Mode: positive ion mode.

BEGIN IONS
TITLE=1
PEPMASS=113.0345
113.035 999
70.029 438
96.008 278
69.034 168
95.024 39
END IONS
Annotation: [M+H]+ of C4H4N2O2; a weak lead is Uracil, O=c1cc[nH]c(=O)[nH]1 or something close to it. Likely class: Diazines. RT = 1.4 min.
Structure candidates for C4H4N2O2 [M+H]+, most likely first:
- Uracil, O=c1cc[nH]c(=O)[nH]1, p=0.40
- none of these, p=0.60
Annotated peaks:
- m/z 70.029 C3H4NO+ loss of HNCO
- m/z 95.024 C4H3N2O+ loss of H2O
- m/z 96.008 C4H2NO2+ loss of NH3
- m/z 113.035 precursor

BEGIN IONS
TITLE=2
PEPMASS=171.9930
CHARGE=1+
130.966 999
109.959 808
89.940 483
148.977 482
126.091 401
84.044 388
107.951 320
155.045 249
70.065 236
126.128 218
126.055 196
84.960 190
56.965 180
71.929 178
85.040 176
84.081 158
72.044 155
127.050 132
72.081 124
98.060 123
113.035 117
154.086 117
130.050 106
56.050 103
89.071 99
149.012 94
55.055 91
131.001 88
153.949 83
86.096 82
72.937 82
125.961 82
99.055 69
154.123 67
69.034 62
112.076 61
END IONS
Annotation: Reads as iron adduct ion (FeC4H8N2O2+). This scan alone may not settle the call. RT = 1.4 min

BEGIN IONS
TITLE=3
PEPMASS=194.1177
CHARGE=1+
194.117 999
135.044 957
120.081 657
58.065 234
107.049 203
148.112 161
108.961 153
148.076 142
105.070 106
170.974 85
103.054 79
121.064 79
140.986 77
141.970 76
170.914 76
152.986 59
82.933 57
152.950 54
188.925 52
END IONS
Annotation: C11H16NO2+; most likely C11H15NO2 as [M+H]+. No structure assigned. RT = 1.4 min.
Annotated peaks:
- m/z 58.065 C3H8N+ loss of C8H8O2
- m/z 103.054 C8H7+ loss of C3H9NO2
- m/z 105.070 C8H9+ loss of C3H7NO2
- m/z 107.049 C7H7O+ loss of C4H9NO
- m/z 120.081 C8H10N+ loss of C3H6O2
- m/z 121.064 C8H9O+ loss of C3H7NO
- m/z 135.044 C8H7O2+ loss of C3H9N
- m/z 148.076 C9H10NO+ loss of C2H6O
- m/z 148.112 C10H14N+ loss of CH2O2
- m/z 194.117 precursor

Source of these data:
Mass spectrometer: Q Exactive
Study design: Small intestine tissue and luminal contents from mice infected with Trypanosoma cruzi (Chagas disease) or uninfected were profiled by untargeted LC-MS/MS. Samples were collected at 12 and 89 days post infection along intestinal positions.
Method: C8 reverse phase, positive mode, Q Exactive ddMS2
Run type: blank
Title: Mice GIMap Small-Intestine Positive
